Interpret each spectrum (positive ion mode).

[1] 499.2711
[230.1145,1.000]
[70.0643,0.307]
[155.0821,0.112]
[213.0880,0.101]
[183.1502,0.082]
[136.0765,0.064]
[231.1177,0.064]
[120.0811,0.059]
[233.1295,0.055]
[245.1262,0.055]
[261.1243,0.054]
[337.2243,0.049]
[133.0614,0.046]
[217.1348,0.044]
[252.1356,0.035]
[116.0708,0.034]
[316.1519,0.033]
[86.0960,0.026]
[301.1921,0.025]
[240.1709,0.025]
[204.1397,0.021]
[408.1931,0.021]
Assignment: Fragments with one fitting formula: 136.0765 C8H10NO+, 70.0643 C4H8N+. RT 337 s.

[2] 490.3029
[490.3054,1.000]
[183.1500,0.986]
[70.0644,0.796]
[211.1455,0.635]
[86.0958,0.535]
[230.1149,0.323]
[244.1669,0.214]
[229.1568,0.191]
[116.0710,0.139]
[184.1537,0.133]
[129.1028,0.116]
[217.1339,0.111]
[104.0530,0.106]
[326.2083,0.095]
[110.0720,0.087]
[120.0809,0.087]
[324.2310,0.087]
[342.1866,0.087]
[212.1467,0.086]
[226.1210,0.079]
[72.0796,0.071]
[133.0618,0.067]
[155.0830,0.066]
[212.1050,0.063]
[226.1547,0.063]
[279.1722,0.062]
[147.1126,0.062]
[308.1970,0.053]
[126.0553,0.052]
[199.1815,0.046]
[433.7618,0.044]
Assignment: Tentative composition C25H40N5O5+. This ion alone may not settle the call. RT 336 s.
Peak formulas, by exact mass: 70.0644 = C4H8N+ | 86.0958 = C5H12N+ | 110.0720 = C5H8N3+ | 116.0710 = C5H10NO2+ | 126.0553 = C6H8NO2+ | 129.1028 = C6H13N2O+ | 133.0618 = C4H9N2O3+ | 147.1126 = C6H15N2O2+ | 199.1815 = C11H23N2O+ | 211.1455 = C11H19N2O2+ | 217.1339 = C13H17N2O+ | 226.1547 = C11H20N3O2+ | 230.1149 = C9H16N3O4+ | 244.1669 = C11H22N3O3+ | 279.1722 = C15H23N2O3+ | 308.1970 = C16H26N3O3+ | 326.2083 = C16H28N3O4+ | 490.3054 = C25H40N5O5+ (precursor)

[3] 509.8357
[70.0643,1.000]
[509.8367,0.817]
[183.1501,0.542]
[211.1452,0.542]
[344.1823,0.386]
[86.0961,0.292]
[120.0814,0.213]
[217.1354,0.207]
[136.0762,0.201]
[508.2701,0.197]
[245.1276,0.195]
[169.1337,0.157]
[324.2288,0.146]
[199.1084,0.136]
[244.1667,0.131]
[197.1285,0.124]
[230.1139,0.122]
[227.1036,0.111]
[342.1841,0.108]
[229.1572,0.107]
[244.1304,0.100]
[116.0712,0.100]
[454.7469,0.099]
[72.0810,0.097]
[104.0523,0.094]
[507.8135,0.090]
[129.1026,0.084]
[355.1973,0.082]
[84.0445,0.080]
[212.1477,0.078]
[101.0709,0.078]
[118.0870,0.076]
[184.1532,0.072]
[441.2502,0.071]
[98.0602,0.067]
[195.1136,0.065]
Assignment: Fragments with one fitting formula: 118.0870 C5H12NO2+, 116.0712 C5H10NO2+, 101.0709 C4H9N2O+, 86.0961 C5H12N+, 84.0445 C4H6NO+, 72.0810 C4H10N+, 70.0643 C4H8N+. RT 336 s.

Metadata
Organism or sample type: Burkholderia
Mass spectrometer: impact
Preparation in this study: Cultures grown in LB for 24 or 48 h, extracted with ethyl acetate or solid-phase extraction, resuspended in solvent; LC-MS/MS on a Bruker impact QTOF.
Time: 24 h
Extract: solid-phase extraction
Strain: Burkholderia thailandensis E264
Medium: LB
Study: Burkholderia trimethoprim LB
MassIVE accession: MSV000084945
